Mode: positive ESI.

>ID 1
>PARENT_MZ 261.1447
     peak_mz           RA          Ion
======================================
      87.033         13.8
      98.098          8.5    C6H12N+
     128.105          7.3
     131.058         24.8
     135.081          6.2    C9H11O+
     164.108          6.6  C10H14NO+
     182.119         31.7 C10H16NO2+
     200.129        100.0 C10H18NO3+
     228.122         21.2
     246.133         13.0
-> Tentative composition C11H21N2O5+. Estimated probability 0.86. tR 0.5 min.

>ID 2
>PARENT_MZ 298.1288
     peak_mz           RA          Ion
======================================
     120.081         42.7    C8H10N+
     131.057         27.3
     132.081         47.7    C9H10N+
     135.031         24.5  C7H5NO2+•
     136.062         29.0
     152.057         83.7  C4H10NO5+
     156.081         21.2   C11H10N+
     216.102         21.1 C13H14NO2+
     234.114        100.0 C13H16NO3+
     262.108         32.0 C14H16NO4+
-> C14H20NO6+; most likely C14H19NO6 as [M+H]+. No structure assigned. This scan alone may not settle the call. Estimated probability 0.92. tR 0.6 min.
Possible structures for C14H19NO6 [M+H]+ (probability): O=C(O)C(Cc1ccccc1)NCC1(O)OCC(O)C1O, p=0.25 | O=CC(NC(Cc1ccccc1)C(=O)O)C(O)C(O)CO (in silico), p=0.05 | something else, p=0.70

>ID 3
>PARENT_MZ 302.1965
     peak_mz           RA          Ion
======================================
      81.070         13.5      C6H9+
      84.081         14.6    C5H10N+
     101.025          3.3
     102.092        100.0   C5H12NO+
     103.095          9.3
     123.117         38.5     C9H15+
     124.119          6.4
     128.108         11.4   C7H14NO+
     184.168          3.2
     302.197         20.8 C15H28NO5+ (precursor)
-> [M+H]+ of C15H27NO5; best candidate, uncertain: CC1(C)CC(OC(=O)CCC(=O)O)CC(C)(C)N1CCO. Estimated probability 0.65. tR 0.9 min.
Possible structures for C15H27NO5 [M+H]+ (probability): CC1(C)CC(OC(=O)CCC(=O)O)CC(C)(C)N1CCO, p=0.65 | CC1(C)CC(O)CC(C)(C)N1CCOC(=O)CCC(=O)O, p=0.05 | CCON1C(C)(C)CC(OC(=O)CCC(=O)O)CC1(C)C, p=0.04 | CC(O)N1C(C)(C)CC(OC(=O)CCC(=O)O)CC1(C)C, p=0.03 | something else, p=0.23

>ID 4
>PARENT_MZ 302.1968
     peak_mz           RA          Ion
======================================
      81.071         12.1      C6H9+
      84.081          9.5    C5H10N+
      85.065          3.6
      95.085          3.6
     102.092        100.0   C5H12NO+
     103.095          4.7
     123.118         35.8     C9H15+
     124.121          4.3
     128.108          8.9   C7H14NO+
     302.197         20.4 C15H28NO5+ (precursor)
-> [M+H]+ of C15H27NO5; best candidate, uncertain: CC1(C)CC(OC(=O)CCC(=O)O)CC(C)(C)N1CCO. Estimated probability 0.66. tR 1.0 min.
Possible structures for C15H27NO5 [M+H]+ (probability): CC1(C)CC(OC(=O)CCC(=O)O)CC(C)(C)N1CCO, p=0.66 | CC1(C)CC(O)CC(C)(C)N1CCOC(=O)CCC(=O)O, p=0.05 | CCON1C(C)(C)CC(OC(=O)CCC(=O)O)CC1(C)C, p=0.04 | CC(O)N1C(C)(C)CC(OC(=O)CCC(=O)O)CC1(C)C, p=0.03 | something else, p=0.22

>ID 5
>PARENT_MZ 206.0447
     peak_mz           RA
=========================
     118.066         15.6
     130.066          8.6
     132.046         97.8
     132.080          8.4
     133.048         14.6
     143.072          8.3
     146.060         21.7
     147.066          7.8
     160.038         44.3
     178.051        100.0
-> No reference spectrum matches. Formula: undetermined. Losses from the precursor: CO to 178.051, CH2O2 to 160.038, C2H2O3 to 132.046. Low-mass fragments fit 130.066 C9H8N+, 118.066 C8H8N+. tR 1.3 min.

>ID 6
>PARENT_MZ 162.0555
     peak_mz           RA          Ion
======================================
      89.039         18.0      C7H5+
      90.045          6.0
     107.024          5.5
     115.056          8.9
     116.048          8.0
     117.064          9.4
     143.073          9.0
     144.045        100.0    C9H6NO+
     144.081         31.7
     162.055         47.0 C9H8NO2+ (precursor)
-> C9H8NO2+; most likely C9H7NO2 as [M+H]+. No structure assigned. This scan alone may not settle the call. Estimated probability 0.86. tR 1.5 min.
Possible structures for C9H7NO2 [M+H]+ (probability): 2,8-Quinolinediol, O=c1ccc2cccc(O)c2[nH]1, p=0.06 | quinoline-2,6-diol, Oc1ccc2nc(O)ccc2c1, p=0.06 | 2,4-Quinolinediol, Oc1cc(O)c2ccccc2n1, p=0.05 | 1,5-isoquinolinediol, O=c1[nH]ccc2c(O)cccc12, p=0.04 | 7-hydroxy-1H-quinolin-2-one, O=c1ccc2ccc(O)cc2[nH]1, p=0.03 | something else, p=0.76

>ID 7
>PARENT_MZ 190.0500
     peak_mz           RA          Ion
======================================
      89.039          8.4      C7H5+
     105.071          2.7
     116.049         30.8     C8H6N+
     117.051          3.2
     144.046         32.3
     145.047          4.9
     150.029          2.8
     162.055        100.0   C9H8NO2+
     163.057          5.9
-> Likely Kynurenic acid, O=C(O)c1cc(=O)c2ccccc2[nH]1 (C10H7NO3, [M+H]+). Estimated probability 0.71. tR 1.6 min.
Possible structures for C10H7NO3 [M+H]+ (probability): Kynurenic acid, O=C(O)c1cc(=O)c2ccccc2[nH]1, p=0.71 | 8-hydroxy-2-quinolinecarboxylic acid, O=C(O)c1ccc2cccc(O)c2n1, p=0.05 | something else, p=0.24

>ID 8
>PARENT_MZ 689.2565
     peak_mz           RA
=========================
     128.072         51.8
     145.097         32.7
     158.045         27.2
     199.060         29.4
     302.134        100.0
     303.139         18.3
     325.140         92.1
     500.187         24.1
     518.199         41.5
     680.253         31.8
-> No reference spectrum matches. Formula: undetermined. Low-mass fragments fit 145.097 C6H13N2O2+, 128.072 C6H10NO2+. tR 2.5 min.

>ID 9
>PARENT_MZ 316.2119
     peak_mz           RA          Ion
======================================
      81.070          9.8      C6H9+
      84.081         11.6    C5H10N+
     102.092        100.0   C5H12NO+
     115.039         18.0    C5H7O3+
     123.117         31.1     C9H15+
     124.122          3.8
     128.107         14.3   C7H14NO+
     184.169          4.8  C11H22NO+
     204.087          8.7  C8H14NO5+
     316.211         22.9 C16H30NO5+ (precursor)
-> C16H30NO5+; most likely C16H29NO5 as [M+H]+. No structure assigned. Estimated probability 0.88. tR 2.6 min.
Possible structures for C16H29NO5 [M+H]+ (probability): COC(=O)CCC(=O)OCCN1C(C)(C)CC(O)CC1(C)C, p=0.11 | CC1(C)CC(OC(=O)CCCC(=O)O)CC(C)(C)N1CCO (in silico), p=0.03 | COC(=O)CCC(=O)OC1CC(C)(C)N(CCO)C(C)(C)C1 (in silico), p=0.03 | something else, p=0.83

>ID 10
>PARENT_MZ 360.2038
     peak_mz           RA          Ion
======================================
      86.097         12.0    C5H12N+
     100.077          8.7   C5H10NO+
     101.060          9.1    C5H9O2+
     128.071        100.0  C6H10NO2+
     129.074          4.8
     156.066         34.8  C7H10NO3+
     156.103         13.1  C8H14NO2+
     174.076         24.2  C7H12NO4+
     201.122         13.4
     314.197          5.9 C16H28NO5+
-> C17H30NO7+; most likely C17H29NO7 as [M+H]+. No structure assigned. This scan alone may not settle the call. Estimated probability 0.84. tR 3.1 min.

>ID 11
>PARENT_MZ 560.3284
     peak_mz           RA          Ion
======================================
      89.060         44.2    C4H9O2+
      99.045         22.1    C5H7O2+
     111.044         35.3    C6H7O2+
     133.086        100.0   C6H13O3+
     137.059         23.3    C8H9O2+
     155.068         25.4
     177.112         29.3   C8H17O4+
     243.126         22.4 C15H17NO2+•
     259.092         24.2
     305.157         24.4
-> Tentative composition C24H50NO13+. Estimated probability 0.59. tR 3.3 min.
Possible structures for C24H46O13 [M+NH4]+ (probability): CC(C)OC(=O)OCCOCCOCCOCCOCCOCCOCCOCCOC(=O)OC(C)C, p=0.08 | COCC(OC)C(OC)C(COC)OC1OCC(OC)C(OC2OCC(OC)C(OC)C2OC)C1OC, p=0.07 | COCC(OC)C(OC1OCC(OC)C(OC2OCC(OC)C(OC)C2OC)C1OC)C(COC)OC, p=0.06 | something else, p=0.79

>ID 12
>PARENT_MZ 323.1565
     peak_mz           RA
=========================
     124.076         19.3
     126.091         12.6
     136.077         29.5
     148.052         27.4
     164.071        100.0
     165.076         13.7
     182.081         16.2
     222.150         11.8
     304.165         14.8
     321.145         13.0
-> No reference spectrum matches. Formula: undetermined. tR 3.3 min.

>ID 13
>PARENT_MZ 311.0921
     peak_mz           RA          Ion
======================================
     107.050         15.7     C7H7O+
     191.085          7.2    C15H11+
     219.081         15.1   C16H11O+
     221.097          5.6   C16H13O+
     231.080          6.0   C17H11O+
     237.091         11.1  C16H13O2+
     247.076        100.0  C17H11O2+
     248.080         21.4
     265.086         13.8  C17H13O3+
     311.093          6.8 C18H15O5+ (precursor)
-> C18H15O5+; most likely C18H14O5 as [M+H]+. No structure assigned. Estimated probability 0.88. tR 3.5 min.

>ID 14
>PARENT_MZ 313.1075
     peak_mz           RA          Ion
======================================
     173.061         16.1   C11H9O2+
     207.081         22.4   C15H11O+
     221.097         43.7   C16H13O+
     225.091         51.7  C15H13O2+
     249.092         71.3  C17H13O2+
     250.095         12.9
     267.102        100.0  C17H15O3+
     268.105         18.2
     277.087         23.8  C18H13O3+
     295.097         27.3  C18H15O4+
-> C18H17O5+; most likely C18H16O5 as [M+H]+. No structure assigned. Estimated probability 0.90. tR 3.7 min.

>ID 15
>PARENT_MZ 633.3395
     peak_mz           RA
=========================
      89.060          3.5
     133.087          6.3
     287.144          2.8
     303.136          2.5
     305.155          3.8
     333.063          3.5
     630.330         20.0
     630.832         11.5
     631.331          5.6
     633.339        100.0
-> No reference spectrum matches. Formula: undetermined. Low-mass fragments fit 133.087 C6H13O3+, 89.060 C4H9O2+. tR 3.9 min.

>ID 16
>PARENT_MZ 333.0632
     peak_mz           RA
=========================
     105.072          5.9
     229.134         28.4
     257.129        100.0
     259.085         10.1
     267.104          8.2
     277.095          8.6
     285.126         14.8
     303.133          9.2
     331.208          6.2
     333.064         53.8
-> The ion is C12H14N4NaO4S+. This ion alone may not settle the call. Some main peaks are unassigned, so the spectrum may be mixed. tR 3.9 min.

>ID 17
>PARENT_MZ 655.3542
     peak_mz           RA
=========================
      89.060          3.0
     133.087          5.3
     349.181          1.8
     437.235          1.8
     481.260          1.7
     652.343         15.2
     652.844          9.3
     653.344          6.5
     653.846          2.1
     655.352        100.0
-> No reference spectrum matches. Formula: undetermined. Low-mass fragments fit 133.087 C6H13O3+, 89.060 C4H9O2+. tR 3.9 min.

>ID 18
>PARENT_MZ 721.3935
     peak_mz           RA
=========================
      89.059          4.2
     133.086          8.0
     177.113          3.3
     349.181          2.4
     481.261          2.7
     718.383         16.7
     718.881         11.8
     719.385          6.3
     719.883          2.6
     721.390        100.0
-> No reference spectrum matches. Formula: undetermined. Low-mass fragments fit 89.059 C4H9O2+. tR 4.0 min.

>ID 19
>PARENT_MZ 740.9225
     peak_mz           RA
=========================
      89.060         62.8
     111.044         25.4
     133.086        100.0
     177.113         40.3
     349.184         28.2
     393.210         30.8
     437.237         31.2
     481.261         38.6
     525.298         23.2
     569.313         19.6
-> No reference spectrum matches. Formula: undetermined. Low-mass fragments fit 89.060 C4H9O2+. tR 4.1 min.

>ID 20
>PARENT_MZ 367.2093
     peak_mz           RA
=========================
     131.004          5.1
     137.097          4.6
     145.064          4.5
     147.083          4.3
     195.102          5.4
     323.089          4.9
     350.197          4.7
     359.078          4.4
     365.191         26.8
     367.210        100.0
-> Tentative composition C18H32NaO6+. tR 4.1 min.

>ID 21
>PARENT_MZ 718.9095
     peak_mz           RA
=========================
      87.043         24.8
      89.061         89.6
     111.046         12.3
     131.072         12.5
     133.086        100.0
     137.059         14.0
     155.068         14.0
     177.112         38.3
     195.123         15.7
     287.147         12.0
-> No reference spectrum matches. Formula: undetermined. Low-mass fragments fit 89.061 C4H9O2+. tR 4.1 min.

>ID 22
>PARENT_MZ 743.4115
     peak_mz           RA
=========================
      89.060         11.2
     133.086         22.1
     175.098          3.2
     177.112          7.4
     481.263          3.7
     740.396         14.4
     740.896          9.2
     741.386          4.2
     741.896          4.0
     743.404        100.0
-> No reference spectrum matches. Formula: undetermined. Low-mass fragments fit 89.060 C4H9O2+. tR 4.1 min.

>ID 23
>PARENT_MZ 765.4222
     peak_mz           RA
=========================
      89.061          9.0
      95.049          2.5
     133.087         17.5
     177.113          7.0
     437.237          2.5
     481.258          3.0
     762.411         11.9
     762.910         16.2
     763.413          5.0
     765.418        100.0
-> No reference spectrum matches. Formula: undetermined. Low-mass fragments fit 133.087 C6H13O3+, 89.061 C4H9O2+. tR 4.1 min.

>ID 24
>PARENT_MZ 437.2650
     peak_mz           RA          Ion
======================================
      81.045         15.7    C4H5N2+
     107.049         13.0     C7H7O+
     127.050        100.0  C5H7N2O2+
     147.117         17.3    C11H15+
     311.056         15.8
     323.055         15.2
     417.096         29.9
     435.111         18.9
     435.249         13.9
     437.265         83.1 C23H37N2O6+ (precursor)
-> Tentative composition C23H37N2O6+. Estimated probability 0.86. tR 4.2 min.

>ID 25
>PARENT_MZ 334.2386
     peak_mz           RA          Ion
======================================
      97.065          2.2     C6H9O+
     117.070          2.2      C9H9+
     162.091          3.7  C10H12NO+
     175.034          1.8
     176.110          3.5
     190.125          4.4
     272.202         10.4  C18H26NO+
     273.209          1.7 C18H27NO+•
     290.207          5.4
     334.237        100.0 C20H32NO3+ (precursor)
-> C20H32NO3+; most likely C20H31NO3 as [M+H]+. No structure assigned. Estimated probability 0.82. tR 4.3 min.

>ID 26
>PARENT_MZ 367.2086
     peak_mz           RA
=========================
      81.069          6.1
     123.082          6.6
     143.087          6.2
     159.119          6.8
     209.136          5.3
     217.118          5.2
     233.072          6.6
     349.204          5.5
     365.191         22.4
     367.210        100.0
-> Tentative composition C18H32NaO6+. This scan alone may not settle the call. tR 4.3 min.

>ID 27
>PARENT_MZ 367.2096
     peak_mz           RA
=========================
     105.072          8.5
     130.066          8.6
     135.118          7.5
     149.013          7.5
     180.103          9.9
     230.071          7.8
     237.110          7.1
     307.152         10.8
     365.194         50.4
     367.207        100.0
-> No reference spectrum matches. Formula: undetermined. Low-mass fragments fit 135.118 C10H15+, 130.066 C9H8N+. tR 4.3 min.

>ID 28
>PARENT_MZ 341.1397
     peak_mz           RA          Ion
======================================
     210.070         11.3
     221.098         14.2   C16H13O+
     225.091         39.9  C15H13O2+
     249.092         55.8  C17H13O2+
     253.087         28.6  C16H13O3+
     267.103        100.0  C17H15O3+
     268.105         17.5
     277.087         19.2  C18H13O3+
     295.096         61.3  C18H15O4+
     296.100         14.3
-> C20H21O5+; most likely C20H20O5 as [M+H]+. No structure assigned. Estimated probability 0.83. tR 4.5 min.

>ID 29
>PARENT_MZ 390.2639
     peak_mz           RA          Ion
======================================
     101.061          8.6    C5H9O2+
     123.079          6.3
     205.135          7.2
     272.200         18.5  C18H26NO+
     273.202          7.3
     274.218          8.0  C18H28NO+
     288.198          9.3 C18H26NO2+
     290.213          9.0 C18H28NO2+
     388.249          7.4
     390.265        100.0 C23H36NO4+ (precursor)
-> C23H36NO4+; most likely C23H35NO4 as [M+H]+. No structure assigned. Estimated probability 0.76. tR 4.5 min.

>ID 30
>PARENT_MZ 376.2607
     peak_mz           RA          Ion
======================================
     208.144          3.2 C11H18N3O+
     209.128         13.5 C11H17N2O2+
     218.130          5.8 C12H16N3O+
     275.177          8.5 C16H23N2O2+ (*c1cc(NC(=O)C(C)(C)C)cc(NC(=O)C(C)(C)C)c1)
     292.203         20.5 C16H26N3O2+ (*Nc1cc(NC(=O)C(C)(C)C)cc(NC(=O)C(C)(C)C)c1)
     293.189         15.2 C16H25N2O3+
     302.187         34.5 C17H24N3O2+
     303.191          3.9
     358.252          3.5 C21H32N3O2+
     376.260        100.0 C21H34N3O3+ (precursor)
-> Likely CC(C)(C)C(=O)Nc1cc(NC(=O)C(C)(C)C)cc(NC(=O)C(C)(C)C)c1 (C21H33N3O3, [M+H]+). Estimated probability 0.70. tR 5.5 min.
Possible structures for C21H33N3O3 [M+H]+ (probability): CC(C)(C)C(=O)Nc1cc(NC(=O)C(C)(C)C)cc(NC(=O)C(C)(C)C)c1, p=0.70 | something else, p=0.30

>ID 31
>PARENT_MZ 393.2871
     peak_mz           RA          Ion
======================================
     209.129          3.5
     218.131          2.2
     275.177          3.3
     292.204         10.2
     293.186          8.6 C16H25N2O3+
     302.191         11.3
     303.191          2.9
     376.260        100.0 C21H34N3O3+
     377.263         18.8
     378.265          3.6
-> [M+NH4]+ of C21H33N3O3; best candidate, uncertain: CC(C)(C)C(=O)Nc1cc(NC(=O)C(C)(C)C)cc(NC(=O)C(C)(C)C)c1. Estimated probability 0.67. tR 5.5 min.
Possible structures for C21H33N3O3 [M+NH4]+ (probability): CC(C)(C)C(=O)Nc1cc(NC(=O)C(C)(C)C)cc(NC(=O)C(C)(C)C)c1, p=0.67 | N-[3,5-bis(2-methylbutanoylamino)phenyl]-2-methylbutanamide, CCC(C)C(=O)Nc1cc(NC(=O)C(C)CC)cc(NC(=O)C(C)CC)c1, p=0.05 | something else, p=0.28

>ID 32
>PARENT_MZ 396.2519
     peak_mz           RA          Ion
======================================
     155.011          6.8   C3H8O5P+
     224.237        100.0   C15H30N+
     225.240         18.6
     242.249         20.1  C15H32NO+
     243.252          7.7
     322.216         12.8 C15H33NO4P+
     376.265          7.4
     377.263          6.0
     378.239          4.3
     396.249          5.0 C18H39NO6P+ (precursor)
-> Tentative composition C18H39NO6P+. This scan alone may not settle the call. Estimated probability 0.75. tR 5.6 min.

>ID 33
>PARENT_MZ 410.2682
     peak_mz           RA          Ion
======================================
     109.102          3.7
     155.010          8.5   C3H8O5P+
     209.080          7.2
     223.096          4.8
     238.253        100.0   C16H32N+
     239.256         21.0
     256.262         20.2
     257.266          5.8
     336.232          8.0 C16H35NO4P+
     351.185          4.0
-> Tentatively the lipid LPE O-14:1 (C19H40NO6P, [M+H]+). This scan alone may not settle the call. Estimated probability 0.70. tR 6.0 min.

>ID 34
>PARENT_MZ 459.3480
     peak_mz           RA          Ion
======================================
     145.103         36.1    C11H13+
     161.134         36.5    C12H17+
     175.149         46.0    C13H19+
     177.165         45.8    C13H21+
     187.147        100.0
     189.165         49.0    C14H21+
     201.165         49.0    C15H21+
     233.154         96.8  C15H21O2+
     247.171         39.7  C16H23O2+
     285.244         59.7  C17H33O3+
-> C29H47O4+; most likely C29H46O4 as [M+H]+. No structure assigned. Estimated probability 0.97. tR 6.0 min.

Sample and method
Organism or sample type: Rhinoceros unicornis
Acquired on: maXis
Study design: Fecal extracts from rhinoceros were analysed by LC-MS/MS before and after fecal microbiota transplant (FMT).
Material: feces
Method: maXis C18 UHPLC positive
Extract: methanol
Data set: SD Zoo - Rhino FMT - Maxis
Keywords: Rhino, fecal
